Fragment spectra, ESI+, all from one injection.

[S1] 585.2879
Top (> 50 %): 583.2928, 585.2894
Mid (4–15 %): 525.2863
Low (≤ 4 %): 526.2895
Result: Best ion formula, uncertain: C24H50KO13+. A better scan would help confirm this. tR 172 s.

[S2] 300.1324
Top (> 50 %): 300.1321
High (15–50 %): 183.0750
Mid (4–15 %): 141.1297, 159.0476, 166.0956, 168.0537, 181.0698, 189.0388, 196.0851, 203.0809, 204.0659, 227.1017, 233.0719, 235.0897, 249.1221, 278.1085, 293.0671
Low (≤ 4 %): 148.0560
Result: Best ion formula, uncertain: C11H19ClN7O+. A better scan would help confirm this. tR 174 s.

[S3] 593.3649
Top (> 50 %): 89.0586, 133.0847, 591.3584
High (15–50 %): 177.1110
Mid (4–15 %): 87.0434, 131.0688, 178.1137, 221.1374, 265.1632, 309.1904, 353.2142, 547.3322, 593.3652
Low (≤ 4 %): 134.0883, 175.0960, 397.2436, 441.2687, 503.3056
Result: Low-mass fragments fit 89.0586 C4H9O2+, 87.0434 C4H7O2+. tR 177 s.

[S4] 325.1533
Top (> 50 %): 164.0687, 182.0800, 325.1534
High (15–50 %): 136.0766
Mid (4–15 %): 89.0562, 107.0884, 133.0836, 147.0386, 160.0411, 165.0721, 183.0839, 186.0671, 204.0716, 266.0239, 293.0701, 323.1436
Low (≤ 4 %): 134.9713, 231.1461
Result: Best ion formula, uncertain: C19H21N2O3+. A better scan would help confirm this. tR 179 s.

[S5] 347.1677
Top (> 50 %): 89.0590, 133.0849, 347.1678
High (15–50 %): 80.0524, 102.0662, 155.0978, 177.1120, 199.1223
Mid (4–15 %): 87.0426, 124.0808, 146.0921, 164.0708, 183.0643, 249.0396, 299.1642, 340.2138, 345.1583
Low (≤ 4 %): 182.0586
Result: Best ion formula, uncertain: C14H28NaO8+. Another ion of the same compound would help confirm this. Confidence 0.69. tR 183 s.
Assigned peaks: 347.1678 = C14H28NaO8+ (precursor) | 183.0643 = C9H11O4+ (loss of C5H17NaO4) | 177.1120 = C8H17O4+ (loss of C6H11NaO4) | 133.0849 = C6H13O3+ | 89.0590 = C4H9O2+

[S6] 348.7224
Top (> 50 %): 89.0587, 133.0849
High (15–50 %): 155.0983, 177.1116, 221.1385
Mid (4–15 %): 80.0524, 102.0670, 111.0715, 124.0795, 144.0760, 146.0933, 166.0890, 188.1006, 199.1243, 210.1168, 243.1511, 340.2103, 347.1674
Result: Low-mass fragments fit 144.0760 C5H10N3O2+, 89.0587 C4H9O2+. tR 184 s.

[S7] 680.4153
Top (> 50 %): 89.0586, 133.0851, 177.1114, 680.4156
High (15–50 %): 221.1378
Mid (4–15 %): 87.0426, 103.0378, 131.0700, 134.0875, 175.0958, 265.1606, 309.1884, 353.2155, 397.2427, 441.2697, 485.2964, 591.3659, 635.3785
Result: [M+H]+ of C30H62O16; best candidate, uncertain: HO-PEG15-OH, OCCOCCOCCOCCOCCOCCOCCOCCOCCOCCOCCOCCOCCOCCOCCO. The selected precursor is its M+1 isotope peak. Confidence 0.67. tR 185 s.

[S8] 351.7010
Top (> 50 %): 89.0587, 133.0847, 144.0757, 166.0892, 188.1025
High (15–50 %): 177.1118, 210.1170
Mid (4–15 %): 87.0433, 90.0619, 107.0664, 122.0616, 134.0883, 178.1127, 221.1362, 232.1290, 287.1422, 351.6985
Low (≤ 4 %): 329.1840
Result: Low-mass fragments fit 144.0757 C5H10N3O2+, 89.0587 C4H9O2+. tR 185 s.

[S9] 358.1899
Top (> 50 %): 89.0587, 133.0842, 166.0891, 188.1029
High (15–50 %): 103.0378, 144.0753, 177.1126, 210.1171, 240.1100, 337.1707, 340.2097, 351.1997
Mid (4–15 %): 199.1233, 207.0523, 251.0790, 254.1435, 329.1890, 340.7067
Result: Low-mass fragments fit 103.0378 C4H7O3+, 89.0587 C4H9O2+. tR 186 s.

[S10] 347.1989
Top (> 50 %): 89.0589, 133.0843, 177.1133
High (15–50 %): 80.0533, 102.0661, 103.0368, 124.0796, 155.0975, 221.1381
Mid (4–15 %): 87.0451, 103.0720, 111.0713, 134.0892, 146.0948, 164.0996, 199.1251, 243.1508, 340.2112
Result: Reads as magnesium adduct ion (MgC18H31N2OS+). Confidence 0.64. tR 186 s.

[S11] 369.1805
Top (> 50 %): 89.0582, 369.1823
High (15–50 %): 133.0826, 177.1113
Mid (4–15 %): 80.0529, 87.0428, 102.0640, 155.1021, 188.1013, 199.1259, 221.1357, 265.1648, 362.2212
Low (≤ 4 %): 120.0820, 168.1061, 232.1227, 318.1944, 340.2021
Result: Best ion formula, uncertain: C21H25N2O4+. A better scan would help confirm this. tR 187 s.

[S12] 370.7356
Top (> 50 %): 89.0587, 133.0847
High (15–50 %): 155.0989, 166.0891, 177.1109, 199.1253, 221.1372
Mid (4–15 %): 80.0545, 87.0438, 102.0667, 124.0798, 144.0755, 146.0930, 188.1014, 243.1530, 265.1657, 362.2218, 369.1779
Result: Low-mass fragments fit 144.0755 C5H10N3O2+, 89.0587 C4H9O2+, 87.0438 C4H7O2+. tR 187 s.

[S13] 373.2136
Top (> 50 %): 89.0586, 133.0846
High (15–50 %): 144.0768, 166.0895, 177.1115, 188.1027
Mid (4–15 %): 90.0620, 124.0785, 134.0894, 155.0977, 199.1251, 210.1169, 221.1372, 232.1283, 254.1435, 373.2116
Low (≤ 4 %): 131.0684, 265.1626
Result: Reads as magnesium adduct ion (MgC11H33N4O8+). Confidence 0.58. tR 188 s.

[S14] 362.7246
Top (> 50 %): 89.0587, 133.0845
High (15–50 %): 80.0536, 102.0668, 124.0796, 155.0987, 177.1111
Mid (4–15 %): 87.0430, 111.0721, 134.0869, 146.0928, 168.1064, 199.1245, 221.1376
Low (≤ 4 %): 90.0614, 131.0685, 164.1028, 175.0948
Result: Low-mass fragments fit 89.0587 C4H9O2+, 87.0430 C4H7O2+. tR 189 s.

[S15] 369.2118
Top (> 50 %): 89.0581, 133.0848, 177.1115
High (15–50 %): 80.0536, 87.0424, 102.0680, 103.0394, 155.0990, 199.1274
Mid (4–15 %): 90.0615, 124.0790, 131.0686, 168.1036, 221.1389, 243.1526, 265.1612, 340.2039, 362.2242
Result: Reads as magnesium adduct ion (MgC15H36NO5Cl+). Confidence 0.52. tR 190 s.

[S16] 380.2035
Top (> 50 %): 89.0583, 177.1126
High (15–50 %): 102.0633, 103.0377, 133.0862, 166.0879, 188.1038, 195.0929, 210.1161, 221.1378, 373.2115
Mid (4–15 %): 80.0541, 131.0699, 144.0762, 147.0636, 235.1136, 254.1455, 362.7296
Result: Reads as magnesium adduct ion (MgC17H30N3O5+). Confidence 0.62. tR 190 s.

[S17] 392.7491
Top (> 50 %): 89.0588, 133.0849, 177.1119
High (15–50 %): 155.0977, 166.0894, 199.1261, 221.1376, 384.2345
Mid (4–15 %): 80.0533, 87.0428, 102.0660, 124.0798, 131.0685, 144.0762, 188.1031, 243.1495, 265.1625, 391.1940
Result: Low-mass fragments fit 144.0762 C5H10N3O2+, 89.0588 C4H9O2+. tR 191 s.

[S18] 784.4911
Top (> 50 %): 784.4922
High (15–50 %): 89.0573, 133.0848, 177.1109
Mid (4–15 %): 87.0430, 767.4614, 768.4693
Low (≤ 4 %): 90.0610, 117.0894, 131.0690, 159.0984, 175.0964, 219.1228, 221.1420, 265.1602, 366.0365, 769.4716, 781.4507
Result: Likely HO-PEG17-OH, OCCOCCOCCOCCOCCOCCOCCOCCOCCOCCOCCOCCOCCOCCOCCOCCOCCO (C34H70O18, [M+NH4]+). Likely class: Organooxygen compounds. Confidence 0.79. tR 192 s.
Assigned peaks: 784.4922 = C34H74NO18+ (precursor) | 767.4614 = C34H71O18+ (loss of NH3) | 219.1228 = C10H19O5+ | 177.1109 = C8H17O4+ | 175.0964 = C8H15O4+ | 133.0848 = C6H13O3+ | 87.0430 = C4H7O2+
Structure candidates for C34H70O18 [M+NH4]+, most likely first: HO-PEG17-OH, OCCOCCOCCOCCOCCOCCOCCOCCOCCOCCOCCOCCOCCOCCOCCOCCOCCO, p=79% | other, p=21%

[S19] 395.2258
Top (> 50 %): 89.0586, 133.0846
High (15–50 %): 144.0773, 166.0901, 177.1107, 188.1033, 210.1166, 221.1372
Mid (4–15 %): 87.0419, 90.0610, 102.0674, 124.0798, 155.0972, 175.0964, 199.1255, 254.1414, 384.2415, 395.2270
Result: Low-mass fragments fit 89.0586 C4H9O2+. tR 193 s.

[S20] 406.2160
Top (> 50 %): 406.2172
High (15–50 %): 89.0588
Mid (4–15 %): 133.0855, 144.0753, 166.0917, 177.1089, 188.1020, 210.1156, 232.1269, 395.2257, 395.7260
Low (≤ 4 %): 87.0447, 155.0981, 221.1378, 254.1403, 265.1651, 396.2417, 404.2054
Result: Low-mass fragments fit 89.0588 C4H9O2+, 87.0447 C4H7O2+. tR 193 s.

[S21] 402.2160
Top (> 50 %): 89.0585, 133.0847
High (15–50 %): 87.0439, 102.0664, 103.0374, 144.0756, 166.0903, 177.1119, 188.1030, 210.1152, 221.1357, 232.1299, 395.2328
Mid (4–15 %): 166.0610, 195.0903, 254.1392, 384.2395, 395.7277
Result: Reads as magnesium adduct ion (MgC12H34N4O9+). Confidence 0.68. tR 193 s.

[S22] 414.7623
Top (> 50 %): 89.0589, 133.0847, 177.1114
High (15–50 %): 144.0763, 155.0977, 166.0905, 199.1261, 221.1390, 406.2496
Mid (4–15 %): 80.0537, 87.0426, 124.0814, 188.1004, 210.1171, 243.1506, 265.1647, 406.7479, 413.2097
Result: Low-mass fragments fit 144.0763 C5H10N3O2+, 89.0589 C4H9O2+. tR 195 s.

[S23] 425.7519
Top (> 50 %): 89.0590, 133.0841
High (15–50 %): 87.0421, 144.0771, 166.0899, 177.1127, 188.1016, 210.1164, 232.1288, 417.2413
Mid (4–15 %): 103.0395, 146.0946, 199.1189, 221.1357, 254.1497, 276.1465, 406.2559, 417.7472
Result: Low-mass fragments fit 103.0395 C4H7O3+, 89.0590 C4H9O2+. tR 196 s.

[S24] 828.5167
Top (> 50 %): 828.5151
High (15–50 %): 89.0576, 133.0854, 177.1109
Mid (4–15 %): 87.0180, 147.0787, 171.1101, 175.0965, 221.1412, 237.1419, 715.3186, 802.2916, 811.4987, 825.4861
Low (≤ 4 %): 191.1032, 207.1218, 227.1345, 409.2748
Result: Best ion formula, uncertain: C36H78NO19+. A better scan would help confirm this. tR 196 s.

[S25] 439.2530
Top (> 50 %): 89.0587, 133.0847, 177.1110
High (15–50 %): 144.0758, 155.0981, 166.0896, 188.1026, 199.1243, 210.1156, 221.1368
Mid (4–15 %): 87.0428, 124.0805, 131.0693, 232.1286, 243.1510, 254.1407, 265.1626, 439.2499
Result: Best ion formula, uncertain: C20H39O10+. Another ion of the same compound would help confirm this. Confidence 0.61. tR 196 s.
Assigned peaks: 439.2499 = C20H39O10+ (precursor) | 265.1626 = C12H25O6+ (loss of C8H14O4) | 221.1368 = C10H21O5+ | 177.1110 = C8H17O4+ | 133.0847 = C6H13O3+ | 131.0693 = C6H11O3+ | 89.0587 = C4H9O2+

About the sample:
Source: Homo sapiens
Mass spectrometer: maXis impact HD
Sample: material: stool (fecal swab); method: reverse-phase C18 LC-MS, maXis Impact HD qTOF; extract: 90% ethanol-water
Data set: American Gut Phase 1 - Metabolomics
Keywords: human, stool, fecal, metabolome
